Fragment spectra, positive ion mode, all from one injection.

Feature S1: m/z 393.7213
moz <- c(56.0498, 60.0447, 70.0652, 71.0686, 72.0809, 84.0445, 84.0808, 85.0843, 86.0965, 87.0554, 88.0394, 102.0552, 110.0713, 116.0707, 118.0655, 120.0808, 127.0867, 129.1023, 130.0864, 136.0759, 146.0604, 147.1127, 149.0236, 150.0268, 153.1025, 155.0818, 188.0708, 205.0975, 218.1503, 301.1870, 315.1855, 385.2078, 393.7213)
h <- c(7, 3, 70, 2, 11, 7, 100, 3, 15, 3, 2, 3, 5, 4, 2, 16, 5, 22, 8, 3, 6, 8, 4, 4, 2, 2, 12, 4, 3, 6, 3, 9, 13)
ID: By mass alone: 147.1127 C6H15N2O2+, 130.0864 C6H12NO2+, 129.1023 C6H13N2O+, 127.0867 C6H11N2O+, 120.0808 C8H10N+, 110.0713 C5H8N3+, 86.0965 C5H12N+, 84.0808 C5H10N+, 84.0445 C4H6NO+, 72.0809 C4H10N+, 70.0652 C4H8N+, 56.0498 C3H6N+. No confident formula. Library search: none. Eluted at 0.8 min.

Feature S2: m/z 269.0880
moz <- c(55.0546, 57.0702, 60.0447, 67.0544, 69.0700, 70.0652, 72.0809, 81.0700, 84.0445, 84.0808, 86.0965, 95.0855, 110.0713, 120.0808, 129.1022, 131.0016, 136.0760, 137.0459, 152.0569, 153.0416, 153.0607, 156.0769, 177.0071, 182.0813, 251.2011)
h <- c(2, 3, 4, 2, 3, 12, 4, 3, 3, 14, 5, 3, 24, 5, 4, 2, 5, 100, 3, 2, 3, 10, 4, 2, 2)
ann <- c(NA, NA, "C2H6NO+", NA, NA, "C4H8N+", NA, NA, NA, "C5H10N+", NA, NA, "C5H8N3+", "C8H10N+", NA, NA, "C8H10NO+", "C5H5N4O+", NA, NA, NA, "C6H10N3O2+", NA, NA, NA)
ID: Tentatively Inosine, O=c1nc[nH]c2c1ncn2C1OC(CO)C(O)C1O (C10H12N4O5, [M+H]+). Eluted at 0.8 min.
Ranked candidates for C10H12N4O5 [M+H]+: 66% Inosine, O=c1nc[nH]c2c1ncn2C1OC(CO)C(O)C1O | 4% Allopurinol riboside, OCC1OC(n2ncc3c(O)ncnc32)C(O)C1O | 30% something else

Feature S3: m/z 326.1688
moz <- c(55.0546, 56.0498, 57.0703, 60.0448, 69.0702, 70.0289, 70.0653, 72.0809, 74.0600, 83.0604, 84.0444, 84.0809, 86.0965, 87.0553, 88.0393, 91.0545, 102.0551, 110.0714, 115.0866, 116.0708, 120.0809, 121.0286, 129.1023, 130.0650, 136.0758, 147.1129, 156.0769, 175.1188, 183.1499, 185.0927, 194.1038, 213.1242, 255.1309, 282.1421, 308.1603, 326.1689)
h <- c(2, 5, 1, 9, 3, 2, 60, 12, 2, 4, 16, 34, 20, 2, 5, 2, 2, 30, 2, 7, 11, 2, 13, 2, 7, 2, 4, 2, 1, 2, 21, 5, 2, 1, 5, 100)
ann <- c(NA, "C3H6N+", NA, "C2H6NO+", "C5H9+", NA, "C4H8N+", "C4H10N+", NA, "C4H7N2+", "C4H6NO+", "C5H10N+", "C5H12N+", NA, "C3H6NO2+", NA, "C4H8NO2+", "C5H8N3+", NA, "C5H10NO2+", "C8H10N+", NA, "C6H13N2O+", NA, "C8H10NO+", NA, "C6H10N3O2+", NA, NA, NA, NA, "C10H17N2O3+", NA, NA, NA, "C13H25N3NaO5+ (precursor)")
ID: Best ion formula, uncertain: C13H25N3NaO5+. Eluted at 1.4 min.

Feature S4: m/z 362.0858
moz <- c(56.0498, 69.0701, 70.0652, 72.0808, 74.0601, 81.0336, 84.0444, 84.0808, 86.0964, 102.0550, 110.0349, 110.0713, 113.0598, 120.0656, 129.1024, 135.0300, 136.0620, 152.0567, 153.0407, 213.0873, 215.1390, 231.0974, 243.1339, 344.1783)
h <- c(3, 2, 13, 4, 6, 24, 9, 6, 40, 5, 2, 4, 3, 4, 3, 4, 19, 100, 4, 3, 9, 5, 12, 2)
ann <- c(NA, NA, "C4H8N+", "C4H10N+", "C3H8NO+", "C5H5O+", "C4H6NO+", "C5H10N+", "C5H12N+", "C4H8NO2+", NA, NA, NA, "C4H10NO3+", NA, "C5H3N4O+", "C5H6N5+", "C5H6N5O+", "C5H5N4O2+", NA, NA, NA, NA, NA)
ID: [M+H]+ of C11H16N5O7P; a weak lead is COP(=O)(O)OCC1OC(n2cnc3c(=O)[nH]c(N)nc32)CC1O or something close to it. Eluted at 1.5 min.
Ranked candidates for C11H16N5O7P [M+H]+: 41% COP(=O)(O)OCC1OC(n2cnc3c(=O)[nH]c(N)nc32)CC1O | 59% something else

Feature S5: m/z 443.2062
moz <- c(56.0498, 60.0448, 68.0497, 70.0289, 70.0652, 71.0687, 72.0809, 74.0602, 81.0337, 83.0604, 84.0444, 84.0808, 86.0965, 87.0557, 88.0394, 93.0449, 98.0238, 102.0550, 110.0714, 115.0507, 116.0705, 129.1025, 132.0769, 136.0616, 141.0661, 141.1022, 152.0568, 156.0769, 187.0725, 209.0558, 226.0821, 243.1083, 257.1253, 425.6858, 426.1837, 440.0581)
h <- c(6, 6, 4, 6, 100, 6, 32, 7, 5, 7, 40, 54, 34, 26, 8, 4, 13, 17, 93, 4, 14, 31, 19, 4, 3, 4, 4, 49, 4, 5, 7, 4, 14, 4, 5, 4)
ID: By mass alone: 156.0769 C6H10N3O2+, 129.1025 C6H13N2O+, 116.0705 C5H10NO2+, 110.0714 C5H8N3+, 102.0550 C4H8NO2+, 98.0238 C4H4NO2+, 88.0394 C3H6NO2+, 87.0557 C3H7N2O+, 86.0965 C5H12N+, 84.0808 C5H10N+, 84.0444 C4H6NO+, 83.0604 C4H7N2+, 74.0602 C3H8NO+, 72.0809 C4H10N+, 70.0652 C4H8N+, 70.0289 C3H4NO+, 60.0448 C2H6NO+, 56.0498 C3H6N+. No confident formula. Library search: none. Eluted at 1.6 min.

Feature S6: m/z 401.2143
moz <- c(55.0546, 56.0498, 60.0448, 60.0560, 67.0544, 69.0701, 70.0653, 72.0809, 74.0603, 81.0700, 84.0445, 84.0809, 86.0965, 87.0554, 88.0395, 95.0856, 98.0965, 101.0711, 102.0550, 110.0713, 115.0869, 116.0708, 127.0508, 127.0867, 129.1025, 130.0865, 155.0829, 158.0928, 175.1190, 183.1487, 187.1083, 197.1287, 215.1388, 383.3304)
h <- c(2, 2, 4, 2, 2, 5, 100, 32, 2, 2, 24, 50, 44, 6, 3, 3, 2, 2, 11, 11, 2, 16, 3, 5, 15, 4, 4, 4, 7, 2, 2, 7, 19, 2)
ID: By mass alone: 129.1025 C6H13N2O+, 116.0708 C5H10NO2+, 110.0713 C5H8N3+, 102.0550 C4H8NO2+, 87.0554 C3H7N2O+, 86.0965 C5H12N+, 84.0809 C5H10N+, 84.0445 C4H6NO+, 72.0809 C4H10N+, 70.0653 C4H8N+. Formula candidates: C16H29N6O6+ (score 0.30, explains 97%). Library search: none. Eluted at 1.6 min.

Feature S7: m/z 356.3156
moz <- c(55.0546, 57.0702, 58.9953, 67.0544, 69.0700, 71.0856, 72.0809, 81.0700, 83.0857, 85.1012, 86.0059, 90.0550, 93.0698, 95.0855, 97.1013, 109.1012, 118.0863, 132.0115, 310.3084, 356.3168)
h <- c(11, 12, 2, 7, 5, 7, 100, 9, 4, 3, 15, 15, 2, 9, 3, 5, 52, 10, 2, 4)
ann <- c("C4H7+", "C4H9+", NA, "C5H7+", "C5H9+", "C5H11+", "C4H10N+", "C6H9+", NA, NA, NA, "C3H8NO2+", NA, "C7H11+", NA, "C8H13+", "C5H12NO2+", NA, NA, "C21H42NO3+ (precursor)")
ID: C21H42NO3+; most likely C21H41NO3 as [M+H]+. No structure assigned. Eluted at 3.3 min.
Ranked candidates for C21H41NO3 [M+H]+: 30% N-Palmitoyl valine, CCCCCCCCCCCCCCCC(=O)NC(C(=O)O)C(C)C | 4% 2-(hexadecanoylamino)pentanoic acid, CCCCCCCCCCCCCCCC(=O)NC(CCC)C(=O)O | 66% something else

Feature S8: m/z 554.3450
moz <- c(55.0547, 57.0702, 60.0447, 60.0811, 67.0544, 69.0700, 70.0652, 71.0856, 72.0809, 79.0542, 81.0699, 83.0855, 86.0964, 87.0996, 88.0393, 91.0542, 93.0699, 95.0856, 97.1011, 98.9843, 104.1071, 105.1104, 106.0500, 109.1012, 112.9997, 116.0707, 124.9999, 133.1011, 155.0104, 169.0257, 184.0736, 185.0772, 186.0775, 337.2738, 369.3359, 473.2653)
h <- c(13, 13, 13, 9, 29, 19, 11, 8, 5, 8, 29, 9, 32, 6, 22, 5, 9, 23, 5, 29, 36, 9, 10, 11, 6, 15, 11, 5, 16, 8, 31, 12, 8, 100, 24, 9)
ann <- c("C4H7+", "C4H9+", "C2H6NO+", "C3H10N+", "C5H7+", "C5H9+", "C4H8N+", "C5H11+", "C4H10N+", "C6H7+", "C6H9+", "C6H11+", "C5H12N+", NA, "C3H6NO2+", "C7H7+", "C7H9+", "C7H11+", "C7H13+", "H4O4P+", "C5H14NO+", NA, "C3H8NO3+", "C8H13+", "CH6O4P+", "C5H10NO2+", "C2H6O4P+", "C10H13+", "C3H8O5P+", "C4H10O5P+", "C5H15NO4P+", NA, NA, "C21H37O3+", "C23H45O3+", "C24H42O7P+")
ID: Likely the lipid LPS 20:0 (C26H52NO9P, [M+H]+). A better scan would help confirm this. Eluted at 3.4 min.

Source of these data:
Species: Mus musculus
Instrument: Q Exactive
This injection: setting: jejunum; material: small intestine tissue; method: C8 reverse phase, positive mode, Q Exactive ddMS2; health: healthy; treatment: uninfected control; distance from anus: 35 cm; time: 89 days post infection
Dataset: Mice GIMap Small-Intestine Positive
Repository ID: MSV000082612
